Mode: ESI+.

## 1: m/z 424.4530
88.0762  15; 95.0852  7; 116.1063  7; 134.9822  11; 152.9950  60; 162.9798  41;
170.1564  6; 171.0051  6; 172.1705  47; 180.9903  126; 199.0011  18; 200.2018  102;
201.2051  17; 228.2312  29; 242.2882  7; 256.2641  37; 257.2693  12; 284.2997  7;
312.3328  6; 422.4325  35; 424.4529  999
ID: Composition C28H58NO+; not identified further. A better scan would help confirm this. Elutes at 10.9 min.

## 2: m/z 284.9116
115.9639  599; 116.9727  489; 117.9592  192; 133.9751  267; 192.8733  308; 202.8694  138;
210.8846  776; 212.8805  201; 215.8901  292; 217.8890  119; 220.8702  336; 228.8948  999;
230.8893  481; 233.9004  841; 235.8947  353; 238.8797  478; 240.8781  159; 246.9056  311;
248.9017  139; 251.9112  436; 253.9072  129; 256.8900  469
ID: Reads as inorganic or metal-containing ion. Elutes at 11.2 min.

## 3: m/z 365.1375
95.0860  153 [C7H11+]; 105.0706  124 [C8H9+]; 107.0854  92 [C8H11+]; 109.1014  170 [C8H13+]; 111.1176  43 [C8H15+]; 119.0856  63 [C9H11+];
121.1016  48 [C9H13+]; 123.1180  45 [C9H15+]; 133.0996  94; 135.1174  192 [C10H15+]; 145.0987  46; 147.1185  239 [C11H15+];
149.1322  81 [C11H17+]; 159.1170  74 [C12H15+]; 161.1342  292 [C12H17+]; 175.1511  134; 187.1495  65 [C14H19+]; 201.1641  67;
215.1797  70; 229.1966  41; 243.0983  48; 365.1374  999 [C20H22NaO5+ precursor]
ID: Tentative composition C20H22NaO5+. Elutes at 10.5 min.
Possible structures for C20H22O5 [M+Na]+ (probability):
  Di(propylene glycol) dibenzoate, CC(COCC(C)OC(=O)c1ccccc1)OC(=O)c1ccccc1, p=14%
  (5-benzoyloxy-3-hydroxy-3-methylpentyl) benzoate, CC(O)(CCOC(=O)c1ccccc1)CCOC(=O)c1ccccc1, p=4%
  other, p=82%

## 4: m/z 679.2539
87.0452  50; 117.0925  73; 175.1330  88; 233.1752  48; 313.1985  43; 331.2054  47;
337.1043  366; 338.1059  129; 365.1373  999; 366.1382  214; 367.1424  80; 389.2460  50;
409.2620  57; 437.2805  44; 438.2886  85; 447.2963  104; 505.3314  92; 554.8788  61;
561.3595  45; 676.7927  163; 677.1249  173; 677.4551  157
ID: Fragments with one fitting formula: 117.0925 C6H13O2+, 87.0452 C4H7O2+. Elutes at 11.4 min.

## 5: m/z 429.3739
95.0862  61 [C7H11+]; 109.1007  47 [C8H13+]; 123.1200  46; 133.1010  59 [C10H13+]; 137.0972  76 [C9H13O+]; 147.1162  53;
149.0968  196 [C10H13O+]; 149.1343  44 [C11H17+]; 159.1198  61; 163.1114  267 [C11H15O+]; 165.0917  999 [C10H13O2+]; 166.0954  111;
175.1124  64 [C12H15O+]; 177.0927  184 [C11H13O2+]; 177.1305  68; 179.1048  45; 191.1065  244 [C12H15O2+]; 201.1268  67 [C14H17O+];
205.1222  148 [C13H17O2+]; 219.1393  85 [C14H19O2+]; 261.1895  55; 429.3769  118 [C29H49O2+ precursor]
ID: Ion C29H49O2+, likely [M+H]+ of C29H48O2; structure open. Class: Prenol lipids. Elutes at 10.3 min.
Possible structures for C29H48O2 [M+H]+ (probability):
  C=C(C)CCCC(C)CCCC(C)CCCC1(C)CCc2c(C)c(O)c(C)c(C)c2O1, p=30%
  C=C(C)C(CCC(C)CCCC(C)C)CCC1(C)CCc2c(C)c(O)c(C)c(C)c2O1, p=3%
  other, p=67%

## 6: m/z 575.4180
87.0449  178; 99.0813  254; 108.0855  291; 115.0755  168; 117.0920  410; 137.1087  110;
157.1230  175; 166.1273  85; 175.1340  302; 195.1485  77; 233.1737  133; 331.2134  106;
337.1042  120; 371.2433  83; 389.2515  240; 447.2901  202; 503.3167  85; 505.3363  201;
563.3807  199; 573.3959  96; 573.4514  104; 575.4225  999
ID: Fragments with one fitting formula: 137.1087 C8H13N2+, 87.0449 C4H7O2+. Elutes at 10.2 min.

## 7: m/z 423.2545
95.0868  136 [C7H11+]; 107.0872  133 [C8H11+]; 109.1009  114 [C8H13+]; 121.1013  191 [C9H13+]; 123.1178  109 [C9H15+]; 133.1010  177 [C10H13+];
135.1176  231 [C10H15+]; 145.1024  96 [C11H13+]; 147.1164  147 [C11H15+]; 149.1328  120 [C11H17+]; 152.9964  535 [C3H6O5P+]; 161.1330  122 [C12H17+];
162.9803  365 [C4H4O5P+]; 163.1478  140 [C12H19+]; 175.1480  102 [C13H19+]; 177.1628  116; 180.9910  999 [C4H6O6P+]; 189.1669  155;
199.0017  161 [C4H8O7P+]; 205.1956  164 [C15H25+]; 217.1978  147 [C16H25+]; 407.3645  87
ID: Ion C20H40O7P+, likely [M+H]+ of C20H39O7P; structure open. A better scan would help confirm this. Elutes at 10.2 min.
Possible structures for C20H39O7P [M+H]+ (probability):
  dibutyl 2-dibutoxyphosphorylbutanedioate, CCCCOC(=O)CC(C(=O)OCCCC)P(=O)(OCCCC)OCCCC, p=30%
  (1,4-dioctoxy-1,4-dioxobutan-2-yl)phosphonic acid, CCCCCCCCOC(=O)CC(C(=O)OCCCCCCCC)P(=O)(O)O, p=11%
  other, p=59%

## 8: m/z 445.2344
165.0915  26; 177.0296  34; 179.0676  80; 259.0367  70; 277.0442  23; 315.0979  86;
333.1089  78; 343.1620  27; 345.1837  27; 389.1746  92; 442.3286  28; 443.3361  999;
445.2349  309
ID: Tentative composition C20H39NaO7P+. Some main peaks are unassigned, so the spectrum may be mixed. Elutes at 10.8 min.

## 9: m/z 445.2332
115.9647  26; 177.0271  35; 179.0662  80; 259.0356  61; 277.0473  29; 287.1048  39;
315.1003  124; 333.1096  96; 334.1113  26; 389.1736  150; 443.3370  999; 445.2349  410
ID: Tentative composition C20H39NaO7P+. Some main peaks are unassigned, so the spectrum may be mixed. Elutes at 11.5 min.

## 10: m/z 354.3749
88.0768  52 [C4H10NO+]; 102.0919  50 [C5H12NO+]; 158.1546  13 [C9H20NO+]; 172.1697  13 [C10H22NO+]; 270.2833  11; 352.2194  16;
354.3748  999 [C23H48NO+ precursor]
ID: Ion C23H48NO+, likely [M+H]+ of C23H47NO; structure open. A better scan would help confirm this. Elutes at 10.0 min.
Possible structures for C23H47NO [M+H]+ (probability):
  N,N-dimethylhenicosanamide, CCCCCCCCCCCCCCCCCCCCC(=O)N(C)C, p=9%
  N-methyldocosanamide, CCCCCCCCCCCCCCCCCCCCCC(=O)NC, p=3%
  other, p=88%

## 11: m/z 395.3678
95.0847  431 [C7H11+]; 105.0690  230; 111.1166  224 [C8H15+]; 119.0851  334 [C9H11+]; 123.1167  285 [C9H15+]; 133.1016  475 [C10H13+];
135.1163  342 [C10H15+]; 143.0864  195 [C11H11+]; 145.1020  999 [C11H13+]; 147.1172  561 [C11H15+]; 149.1343  288 [C11H17+]; 159.1167  993 [C12H15+];
160.1195  200; 172.1703  881; 173.1326  283 [C13H17+]; 175.1145  256; 199.1486  197 [C15H19+]; 200.2025  866;
228.2360  317; 256.2657  349; 284.2992  412; 395.3639  497
ID: Tentative composition C29H47+. Elutes at 10.3 min.

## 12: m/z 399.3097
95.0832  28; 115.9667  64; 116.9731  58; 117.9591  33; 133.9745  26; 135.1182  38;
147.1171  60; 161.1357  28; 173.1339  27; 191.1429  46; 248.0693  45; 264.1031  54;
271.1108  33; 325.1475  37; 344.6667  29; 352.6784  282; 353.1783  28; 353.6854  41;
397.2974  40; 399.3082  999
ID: Fragments with one fitting formula: 173.1339 C13H17+, 147.1171 C11H15+, 135.1182 C10H15+. Elutes at 11.4 min.

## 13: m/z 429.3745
135.0811  20; 137.0968  52 [C9H13O+]; 139.0755  19; 149.0964  78 [C10H13O+]; 163.1121  102 [C11H15O+]; 164.0837  144;
165.0913  999 [C10H13O2+]; 166.0952  98; 175.1123  37; 177.0918  120 [C11H13O2+]; 177.1276  21; 187.1118  20;
191.1068  124 [C12H15O2+]; 201.1279  34; 205.1230  148 [C13H17O2+]; 206.1253  22; 219.1383  55 [C14H19O2+]; 233.1552  33;
247.1694  20; 275.2010  19; 303.2331  17; 429.3744  128 [C29H49O2+ precursor]
ID: Ion C29H49O2+, likely [M+H]+ of C29H48O2; structure open. Class: Prenol lipids. Elutes at 10.6 min.
Possible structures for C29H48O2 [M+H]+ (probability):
  C=C(C)CCCC(C)CCCC(C)CCCC1(C)CCc2c(C)c(O)c(C)c(C)c2O1, p=30%
  C=C(C)C(CCC(C)CCCC(C)C)CCC1(C)CCc2c(C)c(O)c(C)c(C)c2O1, p=3%
  other, p=67%

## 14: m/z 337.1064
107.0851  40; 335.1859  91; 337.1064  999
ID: Tentative composition C18H18NaO5+. A better scan would help confirm this. Elutes at 10.2 min.

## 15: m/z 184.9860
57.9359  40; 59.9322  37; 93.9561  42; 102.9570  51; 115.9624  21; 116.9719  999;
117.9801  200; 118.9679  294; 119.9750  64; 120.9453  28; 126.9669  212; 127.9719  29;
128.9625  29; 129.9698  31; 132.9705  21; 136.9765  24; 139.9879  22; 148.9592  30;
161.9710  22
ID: Reads as inorganic or metal-containing ion. Elutes at 11.3 min.

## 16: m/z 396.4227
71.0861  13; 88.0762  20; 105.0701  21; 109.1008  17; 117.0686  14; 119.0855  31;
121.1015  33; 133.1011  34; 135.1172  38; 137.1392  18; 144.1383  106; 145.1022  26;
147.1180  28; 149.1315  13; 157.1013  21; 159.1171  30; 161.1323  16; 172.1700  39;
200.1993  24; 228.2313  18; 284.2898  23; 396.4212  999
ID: Tentative composition C26H54NO+. A better scan would help confirm this. Elutes at 10.3 min.

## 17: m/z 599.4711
195.1028  14; 315.1584  12; 317.1739  263 [C19H25O4+]; 318.1776  47; 411.3640  999 [C29H47O+]; 412.3677  378;
413.3706  51
ID: Ion C38H63O5+, likely [M+H]+ of C38H62O5; structure open. Elutes at 10.2 min.
Possible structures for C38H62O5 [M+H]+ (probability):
  CCC(CCC(C)C1CCC2C3C(=O)C=C4CC(OC(=O)CCCCCCCC(=O)O)CCC4(C)C3CCC12C)C(C)C (in silico), p=15%
  other, p=85%

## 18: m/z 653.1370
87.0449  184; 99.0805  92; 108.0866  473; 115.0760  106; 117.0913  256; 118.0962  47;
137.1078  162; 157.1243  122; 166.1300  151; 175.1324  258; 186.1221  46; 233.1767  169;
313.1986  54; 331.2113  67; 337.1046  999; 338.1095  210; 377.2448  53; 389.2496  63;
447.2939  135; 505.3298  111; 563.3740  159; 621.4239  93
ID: Fragments with one fitting formula: 157.1243 C9H17O2+, 137.1078 C8H13N2+, 87.0449 C4H7O2+. Elutes at 11.3 min.

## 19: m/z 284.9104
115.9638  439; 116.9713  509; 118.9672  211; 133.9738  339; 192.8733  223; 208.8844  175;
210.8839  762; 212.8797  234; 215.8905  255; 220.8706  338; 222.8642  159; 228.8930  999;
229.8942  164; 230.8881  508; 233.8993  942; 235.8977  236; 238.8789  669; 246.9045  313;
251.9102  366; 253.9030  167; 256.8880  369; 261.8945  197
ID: Reads as inorganic or metal-containing ion. Elutes at 12.0 min.

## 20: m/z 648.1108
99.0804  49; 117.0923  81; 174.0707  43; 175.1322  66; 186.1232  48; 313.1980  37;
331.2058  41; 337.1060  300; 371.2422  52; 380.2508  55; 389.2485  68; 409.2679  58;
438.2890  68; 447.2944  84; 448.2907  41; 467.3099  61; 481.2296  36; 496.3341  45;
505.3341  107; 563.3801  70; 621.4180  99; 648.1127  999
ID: Fragments with one fitting formula: 117.0923 C6H13O2+. Elutes at 11.1 min.

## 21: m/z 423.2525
134.9827  76; 152.9954  353 [C3H6O5P+]; 162.9805  256 [C4H4O5P+]; 180.9911  999 [C4H6O6P+]; 182.9951  37; 199.0004  174 [C4H8O7P+];
237.0542  36; 382.4040  97; 420.4247  30; 421.2066  35
ID: Tentatively dibutyl 2-dibutoxyphosphorylbutanedioate, CCCCOC(=O)CC(C(=O)OCCCC)P(=O)(OCCCC)OCCCC (C20H39O7P, [M+H]+). Class: Organic phosphonic acids and derivatives. Elutes at 10.7 min.
Possible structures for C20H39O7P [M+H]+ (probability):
  dibutyl 2-dibutoxyphosphorylbutanedioate, CCCCOC(=O)CC(C(=O)OCCCC)P(=O)(OCCCC)OCCCC, p=63%
  other, p=37%

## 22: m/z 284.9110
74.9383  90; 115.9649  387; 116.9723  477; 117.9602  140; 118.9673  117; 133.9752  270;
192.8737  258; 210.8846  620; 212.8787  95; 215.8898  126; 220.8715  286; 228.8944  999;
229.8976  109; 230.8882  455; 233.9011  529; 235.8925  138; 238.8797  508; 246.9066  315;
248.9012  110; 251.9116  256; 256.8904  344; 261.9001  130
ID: Reads as inorganic or metal-containing ion. Elutes at 10.6 min.

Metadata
Organism or sample type: Homo sapiens
Instrument: maXis
Preparation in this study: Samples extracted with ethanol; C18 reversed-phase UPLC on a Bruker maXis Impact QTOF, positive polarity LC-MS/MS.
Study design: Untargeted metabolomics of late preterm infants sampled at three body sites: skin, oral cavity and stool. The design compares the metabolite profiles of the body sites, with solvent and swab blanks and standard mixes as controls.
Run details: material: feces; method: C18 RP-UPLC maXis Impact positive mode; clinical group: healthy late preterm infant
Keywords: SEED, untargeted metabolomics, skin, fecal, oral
